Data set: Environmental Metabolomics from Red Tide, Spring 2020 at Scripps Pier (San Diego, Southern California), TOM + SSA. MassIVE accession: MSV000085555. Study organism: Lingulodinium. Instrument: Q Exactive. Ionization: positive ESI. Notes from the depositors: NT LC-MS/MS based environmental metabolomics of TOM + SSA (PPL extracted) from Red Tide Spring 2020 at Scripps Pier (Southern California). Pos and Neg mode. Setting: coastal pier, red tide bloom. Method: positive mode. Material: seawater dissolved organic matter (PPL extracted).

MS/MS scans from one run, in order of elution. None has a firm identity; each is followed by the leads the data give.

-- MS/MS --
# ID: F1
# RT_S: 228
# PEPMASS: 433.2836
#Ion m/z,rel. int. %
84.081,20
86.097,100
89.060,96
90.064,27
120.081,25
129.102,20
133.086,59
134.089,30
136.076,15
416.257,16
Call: Precursor loses NH3 to 416.257. Ranked ion formulas (unconfirmed): C20H41N4O4S+, score 0.58. The first would be C20H40N4O4S as [M+H]+. If C20H41N4O4S+: peaks explained: 416.257 C20H38N3O4S+, 136.076 C8H10NO+, 129.102 C6H13N2O+, 86.097 C5H12N+, 84.081 C5H10N+.

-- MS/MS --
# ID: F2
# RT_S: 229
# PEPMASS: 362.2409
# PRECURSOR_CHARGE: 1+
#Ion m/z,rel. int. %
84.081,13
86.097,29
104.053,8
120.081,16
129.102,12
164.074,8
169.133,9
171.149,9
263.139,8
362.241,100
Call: Tentative composition C18H33N3NaO3+. This ion alone may not settle the call.
Peaks: 362.241: C18H33N3NaO3+ (precursor); 171.149: C9H19N2O+; 169.133: C9H17N2O+; 129.102: C6H13N2O+; 86.097: C5H12N+; 84.081: C5H10N+

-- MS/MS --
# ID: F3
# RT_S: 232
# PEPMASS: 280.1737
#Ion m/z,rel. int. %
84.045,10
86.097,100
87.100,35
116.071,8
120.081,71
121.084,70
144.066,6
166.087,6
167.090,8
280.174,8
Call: Tentatively H-Leu-Phe-OH, CC(C)CC(N)C(=O)NC(Cc1ccccc1)C(=O)O or a related isomer (C15H22N2O3, [M+H]+). Class: Carboxylic acids and derivatives. The selected precursor is its M+1 isotope peak.

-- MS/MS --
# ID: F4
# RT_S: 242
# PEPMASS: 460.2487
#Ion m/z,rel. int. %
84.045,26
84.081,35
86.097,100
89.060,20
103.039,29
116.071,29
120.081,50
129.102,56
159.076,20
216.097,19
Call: Fragments with one fitting formula: 159.076 C6H11N2O3+, 129.102 C6H13N2O+, 116.071 C5H10NO2+, 103.039 C4H7O3+, 89.060 C4H9O2+, 86.097 C5H12N+, 84.081 C5H10N+, 84.045 C4H6NO+. Commonly read as 89.060 (polyethylene glycol unit), 86.097 (leucine or isoleucine immonium), 84.081 (lysine or pipecolate immonium), though other structures fit.

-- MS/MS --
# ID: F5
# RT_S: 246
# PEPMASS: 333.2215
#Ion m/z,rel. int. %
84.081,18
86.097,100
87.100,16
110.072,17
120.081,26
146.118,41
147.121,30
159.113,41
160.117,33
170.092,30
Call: Tentative composition C15H30N3O5+. The selected precursor is its M+1 isotope peak.

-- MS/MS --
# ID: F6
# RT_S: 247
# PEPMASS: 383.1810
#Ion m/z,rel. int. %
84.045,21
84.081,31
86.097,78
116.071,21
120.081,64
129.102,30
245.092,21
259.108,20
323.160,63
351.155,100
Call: Precursor loses CH4O to 351.155, C2H4O2 to 323.160. Ranked ion formulas (unconfirmed): C18H27N2O7+, score 0.57. If C18H27N2O7+: peaks explained: 351.155 C17H23N2O6+, 323.160 C16H23N2O5+, 129.102 C6H13N2O+, 116.071 C5H10NO2+, 86.097 C5H12N+, 84.081 C5H10N+, 84.045 C4H6NO+.

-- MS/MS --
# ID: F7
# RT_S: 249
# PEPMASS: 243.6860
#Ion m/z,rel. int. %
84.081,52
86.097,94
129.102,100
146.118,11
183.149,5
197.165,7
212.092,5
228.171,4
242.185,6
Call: Unknown.

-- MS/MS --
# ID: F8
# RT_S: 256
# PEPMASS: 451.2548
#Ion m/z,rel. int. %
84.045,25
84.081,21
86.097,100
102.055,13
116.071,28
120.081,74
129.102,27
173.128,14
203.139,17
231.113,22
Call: Tentative composition C22H35N4O6+.
Peaks: 231.113: C13H15N2O2+; 203.139: C9H19N2O3+; 173.128: C8H17N2O2+; 129.102: C6H13N2O+; 116.071: C5H10NO2+; 102.055: C4H8NO2+; 86.097: C5H12N+; 84.081: C5H10N+; 84.045: C4H6NO+

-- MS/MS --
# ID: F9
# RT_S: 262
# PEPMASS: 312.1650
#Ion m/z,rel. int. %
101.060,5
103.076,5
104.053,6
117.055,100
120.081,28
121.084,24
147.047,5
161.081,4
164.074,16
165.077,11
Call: Ranked ion formulas (unconfirmed): C12H26NO8+, score 0.54. The first would be C12H22O8 as [M+NH4]+. If C12H26NO8+: fragment formulas: 161.081 C7H13O4+, 117.055 C5H9O3+, 103.076 C5H11O2+, 101.060 C5H9O2+.

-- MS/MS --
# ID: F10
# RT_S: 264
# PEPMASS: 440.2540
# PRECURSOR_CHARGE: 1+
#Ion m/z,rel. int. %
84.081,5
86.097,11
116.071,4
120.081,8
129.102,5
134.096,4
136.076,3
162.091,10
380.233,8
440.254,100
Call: Ion C25H34N3O4+, likely [M+H]+ of C25H33N3O4; structure open.
Peaks: 440.254: C25H34N3O4+ (precursor); 380.233: C23H30N3O2+ loss of C2H4O2; 162.091: C10H12NO+; 136.076: C8H10NO+; 134.096: C9H12N+; 129.102: C6H13N2O+; 116.071: C5H10NO2+; 86.097: C5H12N+; 84.081: C5H10N+
Ranked candidates for C25H33N3O4 [M+H]+: 7% COC(=O)C(Cc1ccccc1)NC(=O)C(CC(C)C)NC(=O)C(N)Cc1ccccc1; 4% COC(=O)C(Cc1ccccc1)NC(=O)C(Cc1ccccc1)NC(=O)C(N)CC(C)C (in silico); 3% CCC(C)C(NC(=O)C(N)CCc1ccccc1)C(=O)NC(Cc1ccccc1)C(=O)O; 86% not listed

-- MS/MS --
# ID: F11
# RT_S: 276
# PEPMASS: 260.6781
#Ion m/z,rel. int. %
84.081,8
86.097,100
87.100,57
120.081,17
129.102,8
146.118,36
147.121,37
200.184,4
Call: Unknown.

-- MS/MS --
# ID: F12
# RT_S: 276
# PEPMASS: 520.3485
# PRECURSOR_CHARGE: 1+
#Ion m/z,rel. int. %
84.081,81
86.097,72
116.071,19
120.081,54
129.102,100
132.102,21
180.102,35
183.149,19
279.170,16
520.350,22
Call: Ion C27H46N5O5+, likely [M+H]+ of C27H45N5O5; structure open.
Peaks: 520.350: C27H46N5O5+ (precursor); 279.170: C15H23N2O3+; 183.149: C10H19N2O+; 180.102: C10H14NO2+; 132.102: C6H14NO2+; 129.102: C6H13N2O+; 116.071: C5H10NO2+; 86.097: C5H12N+; 84.081: C5H10N+

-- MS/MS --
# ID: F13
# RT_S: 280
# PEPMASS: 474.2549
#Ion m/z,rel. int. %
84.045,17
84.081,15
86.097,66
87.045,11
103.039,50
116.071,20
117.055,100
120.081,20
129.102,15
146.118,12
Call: Fragments with one fitting formula: 146.118 C7H16NO2+, 129.102 C6H13N2O+, 117.055 C5H9O3+, 116.071 C5H10NO2+, 103.039 C4H7O3+, 87.045 C4H7O2+, 86.097 C5H12N+, 84.081 C5H10N+, 84.045 C4H6NO+. Commonly read as 86.097 (leucine or isoleucine immonium), 84.045 (glutamate or glutamine fragment), though other structures fit.

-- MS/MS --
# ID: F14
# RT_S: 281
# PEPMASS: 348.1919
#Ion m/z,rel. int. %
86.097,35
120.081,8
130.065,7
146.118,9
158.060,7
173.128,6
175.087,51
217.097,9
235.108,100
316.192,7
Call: Tentative composition C18H26N3O4+. This ion alone may not settle the call.
Peaks: 235.108: C12H15N2O3+; 217.097: C12H13N2O2+; 175.087: C10H11N2O+; 173.128: C8H17N2O2+; 158.060: C10H8NO+; 146.118: C7H16NO2+; 130.065: C9H8N+; 86.097: C5H12N+

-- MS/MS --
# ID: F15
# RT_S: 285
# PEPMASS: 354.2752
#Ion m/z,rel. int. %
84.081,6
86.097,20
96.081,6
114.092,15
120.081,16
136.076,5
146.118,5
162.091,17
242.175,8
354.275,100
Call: Ranked ion formulas (unconfirmed): C19H36N3O3+, score 0.64. The first would be C19H35N3O3 as [M+H]+. If C19H36N3O3+: assigned ions: 242.175 C13H24NO3+, 162.091 C10H12NO+, 146.118 C7H16NO2+, 136.076 C8H10NO+, 114.092 C6H12NO+, 96.081 C6H10N+, 86.097 C5H12N+, 84.081 C5H10N+.

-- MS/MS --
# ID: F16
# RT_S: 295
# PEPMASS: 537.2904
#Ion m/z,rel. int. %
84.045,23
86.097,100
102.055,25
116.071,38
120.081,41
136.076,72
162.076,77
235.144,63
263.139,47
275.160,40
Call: Fragments with one fitting formula: 162.076 C6H12NO4+, 136.076 C8H10NO+, 116.071 C5H10NO2+, 102.055 C4H8NO2+, 86.097 C5H12N+, 84.045 C4H6NO+. Commonly read as 136.076 (tyrosine immonium), 86.097 (leucine or isoleucine immonium), 84.045 (glutamate or glutamine fragment), though other structures fit.

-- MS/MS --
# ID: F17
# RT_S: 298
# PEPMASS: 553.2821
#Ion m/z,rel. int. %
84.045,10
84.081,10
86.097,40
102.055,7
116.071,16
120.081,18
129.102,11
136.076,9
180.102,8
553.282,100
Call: Fragments with one fitting formula: 136.076 C8H10NO+, 129.102 C6H13N2O+, 116.071 C5H10NO2+, 102.055 C4H8NO2+, 86.097 C5H12N+, 84.081 C5H10N+, 84.045 C4H6NO+. Commonly read as 136.076 (tyrosine immonium), 86.097 (leucine or isoleucine immonium), 84.081 (lysine or pipecolate immonium), though other structures fit.

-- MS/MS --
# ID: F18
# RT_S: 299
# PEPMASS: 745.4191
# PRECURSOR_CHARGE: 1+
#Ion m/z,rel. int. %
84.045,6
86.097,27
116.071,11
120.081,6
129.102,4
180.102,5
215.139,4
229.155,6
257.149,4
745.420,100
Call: Fragments with one fitting formula: 129.102 C6H13N2O+, 116.071 C5H10NO2+, 86.097 C5H12N+, 84.045 C4H6NO+. Commonly read as 86.097 (leucine or isoleucine immonium), 84.045 (glutamate or glutamine fragment), though other structures fit.

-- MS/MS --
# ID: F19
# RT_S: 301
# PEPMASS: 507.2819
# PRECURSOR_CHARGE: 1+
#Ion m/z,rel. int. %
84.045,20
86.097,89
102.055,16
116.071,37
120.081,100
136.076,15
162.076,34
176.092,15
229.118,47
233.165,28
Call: Tentative composition C25H39N4O7+. Class: Polypeptides.
Peaks: 233.165: C14H21N2O+; 229.118: C10H17N2O4+; 176.092: C7H14NO4+; 162.076: C6H12NO4+; 136.076: C8H10NO+; 116.071: C5H10NO2+; 102.055: C4H8NO2+; 86.097: C5H12N+; 84.045: C4H6NO+

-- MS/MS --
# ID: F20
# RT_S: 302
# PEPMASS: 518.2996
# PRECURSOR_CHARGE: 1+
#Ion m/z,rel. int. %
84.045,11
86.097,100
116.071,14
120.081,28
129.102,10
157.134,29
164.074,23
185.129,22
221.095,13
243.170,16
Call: Fragments with one fitting formula: 157.134 C8H17N2O+, 129.102 C6H13N2O+, 116.071 C5H10NO2+, 86.097 C5H12N+, 84.045 C4H6NO+. Commonly read as 86.097 (leucine or isoleucine immonium), though other structures fit.

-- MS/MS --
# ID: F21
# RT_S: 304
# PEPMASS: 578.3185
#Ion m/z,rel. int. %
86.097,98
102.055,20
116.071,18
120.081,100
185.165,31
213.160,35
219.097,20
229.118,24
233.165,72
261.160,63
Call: Ion C28H44N5O8+, likely [M+H]+ of C28H43N5O8; structure open. Class: Polypeptides. A better scan would help confirm this.
Peaks: 261.160: C15H21N2O2+; 233.165: C14H21N2O+; 229.118: C10H17N2O4+; 219.097: C8H15N2O5+; 213.160: C11H21N2O2+; 185.165: C10H21N2O+; 116.071: C5H10NO2+; 102.055: C4H8NO2+; 86.097: C5H12N+

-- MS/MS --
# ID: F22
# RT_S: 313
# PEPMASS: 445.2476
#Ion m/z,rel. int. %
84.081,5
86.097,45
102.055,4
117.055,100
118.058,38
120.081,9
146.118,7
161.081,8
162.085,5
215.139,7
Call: Tentative composition C18H38NO11+. The selected precursor is its M+1 isotope peak.

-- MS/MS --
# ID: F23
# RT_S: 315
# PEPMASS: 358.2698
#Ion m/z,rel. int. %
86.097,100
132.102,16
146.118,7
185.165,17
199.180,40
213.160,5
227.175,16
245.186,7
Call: Ion C18H36N3O4+, likely [M+H]+ of C18H35N3O4; structure open.
Peaks: 245.186: C12H25N2O3+; 227.175: C12H23N2O2+; 213.160: C11H21N2O2+; 199.180: C11H23N2O+; 185.165: C10H21N2O+; 146.118: C7H16NO2+; 132.102: C6H14NO2+; 86.097: C5H12N+
Ranked candidates for C18H35N3O4 [M+H]+: 15% Leu-leu-leu, CC(C)CC(N)C(=O)NC(CC(C)C)C(=O)NC(CC(C)C)C(=O)O; 4% Ile-Ile-Ile, CCC(C)C(N)C(=O)NC(C(=O)NC(C(=O)O)C(C)CC)C(C)CC; 81% not listed

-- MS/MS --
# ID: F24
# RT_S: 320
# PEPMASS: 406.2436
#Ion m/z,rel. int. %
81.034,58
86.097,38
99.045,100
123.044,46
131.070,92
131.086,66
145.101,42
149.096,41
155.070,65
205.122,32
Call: Ranked ion formulas (unconfirmed): C19H36NO8+, score 0.83. If C19H36NO8+: fragment formulas: 205.122 C13H17O2+, 155.070 C8H11O3+, 149.096 C10H13O+, 145.101 C11H13+, 131.086 C10H11+, 131.070 C6H11O3+, 123.044 C7H7O2+, 99.045 C5H7O2+, 81.034 C5H5O+.

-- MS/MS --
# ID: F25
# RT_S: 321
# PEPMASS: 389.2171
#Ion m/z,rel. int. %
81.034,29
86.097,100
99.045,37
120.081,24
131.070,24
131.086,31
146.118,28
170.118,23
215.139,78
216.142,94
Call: Fragments with one fitting formula: 170.118 C9H16NO2+, 146.118 C7H16NO2+, 131.086 C10H11+, 131.070 C6H11O3+, 99.045 C5H7O2+, 86.097 C5H12N+, 81.034 C5H5O+. Commonly read as 86.097 (leucine or isoleucine immonium), though other structures fit.

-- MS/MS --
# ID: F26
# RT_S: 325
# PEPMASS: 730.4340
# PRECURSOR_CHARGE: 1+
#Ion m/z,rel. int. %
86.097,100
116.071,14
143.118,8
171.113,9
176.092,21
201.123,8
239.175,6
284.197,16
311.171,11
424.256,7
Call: Fragments with one fitting formula: 171.113 C8H15N2O2+, 143.118 C7H15N2O+, 116.071 C5H10NO2+, 86.097 C5H12N+. Commonly read as 86.097 (leucine or isoleucine immonium), though other structures fit. Ranked ion formulas (unconfirmed): C33H60N7O11+, score 0.16.

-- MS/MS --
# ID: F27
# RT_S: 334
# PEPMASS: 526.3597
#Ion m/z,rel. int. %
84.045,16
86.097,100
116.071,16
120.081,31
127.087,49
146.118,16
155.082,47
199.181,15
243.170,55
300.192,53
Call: Ion C26H48N5O6+, likely [M+H]+ of C26H47N5O6; structure open. Class: Polypeptides. A better scan would help confirm this.
Peaks: 300.192: C14H26N3O4+; 243.170: C12H23N2O3+; 199.181: C11H23N2O+; 155.082: C7H11N2O2+; 146.118: C7H16NO2+; 127.087: C6H11N2O+; 116.071: C5H10NO2+; 86.097: C5H12N+; 84.045: C4H6NO+

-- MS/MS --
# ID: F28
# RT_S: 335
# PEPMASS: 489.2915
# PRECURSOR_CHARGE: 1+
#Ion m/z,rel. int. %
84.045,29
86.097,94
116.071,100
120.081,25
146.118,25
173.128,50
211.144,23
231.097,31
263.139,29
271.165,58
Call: Fragments with one fitting formula: 173.128 C8H17N2O2+, 146.118 C7H16NO2+, 116.071 C5H10NO2+, 86.097 C5H12N+, 84.045 C4H6NO+. Commonly read as 86.097 (leucine or isoleucine immonium), 84.045 (glutamate or glutamine fragment), though other structures fit. Ranked ion formulas (unconfirmed): C22H41N4O8+, score 0.30.

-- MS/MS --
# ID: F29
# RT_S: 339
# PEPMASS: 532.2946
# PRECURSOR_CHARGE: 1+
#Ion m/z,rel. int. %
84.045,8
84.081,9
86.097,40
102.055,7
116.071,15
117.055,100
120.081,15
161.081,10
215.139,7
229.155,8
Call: Fragments with one fitting formula: 161.081 C7H13O4+, 117.055 C5H9O3+, 116.071 C5H10NO2+, 102.055 C4H8NO2+, 86.097 C5H12N+, 84.081 C5H10N+. Commonly read as 86.097 (leucine or isoleucine immonium), though other structures fit.

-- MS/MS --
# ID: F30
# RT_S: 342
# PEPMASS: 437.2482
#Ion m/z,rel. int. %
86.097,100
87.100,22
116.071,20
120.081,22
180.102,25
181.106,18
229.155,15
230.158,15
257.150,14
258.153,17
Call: Ion C22H34N3O6+, likely [M+H]+ of C22H33N3O6; structure open. The selected precursor is its M+1 isotope peak.

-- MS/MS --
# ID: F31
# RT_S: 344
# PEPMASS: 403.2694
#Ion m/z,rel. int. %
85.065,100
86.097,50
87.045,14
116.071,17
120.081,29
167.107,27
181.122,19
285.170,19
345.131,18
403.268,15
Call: Fragments with one fitting formula: 116.071 C5H10NO2+, 87.045 C4H7O2+, 86.097 C5H12N+, 85.065 C5H9O+. Commonly read as 86.097 (leucine or isoleucine immonium), though other structures fit. Ranked ion formulas (unconfirmed): C22H35N4O3+, score 0.08.

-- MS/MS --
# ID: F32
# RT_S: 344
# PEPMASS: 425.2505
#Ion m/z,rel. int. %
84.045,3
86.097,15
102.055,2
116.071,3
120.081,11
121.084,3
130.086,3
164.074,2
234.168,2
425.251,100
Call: Fragments with one fitting formula: 130.086 C6H12NO2+, 116.071 C5H10NO2+, 102.055 C4H8NO2+, 86.097 C5H12N+, 84.045 C4H6NO+. Commonly read as 86.097 (leucine or isoleucine immonium), 84.045 (glutamate or glutamine fragment), though other structures fit.

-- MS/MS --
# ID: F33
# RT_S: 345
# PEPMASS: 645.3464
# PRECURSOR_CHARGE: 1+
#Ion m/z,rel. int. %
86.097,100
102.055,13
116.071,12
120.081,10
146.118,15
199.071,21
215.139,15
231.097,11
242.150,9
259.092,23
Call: Fragments with one fitting formula: 146.118 C7H16NO2+, 116.071 C5H10NO2+, 102.055 C4H8NO2+, 86.097 C5H12N+. Commonly read as 86.097 (leucine or isoleucine immonium), though other structures fit.

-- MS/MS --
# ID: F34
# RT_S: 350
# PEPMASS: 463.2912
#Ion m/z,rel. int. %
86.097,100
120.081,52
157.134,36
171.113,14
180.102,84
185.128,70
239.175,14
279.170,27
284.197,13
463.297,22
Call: Ion C24H39N4O5+, likely [M+H]+ of C24H38N4O5; structure open. Class: Polypeptides.
Peaks: 463.297: C24H39N4O5+ (precursor); 284.197: C14H26N3O3+; 279.170: C15H23N2O3+; 239.175: C13H23N2O2+; 185.128: C9H17N2O2+; 180.102: C10H14NO2+; 171.113: C8H15N2O2+; 157.134: C8H17N2O+; 86.097: C5H12N+
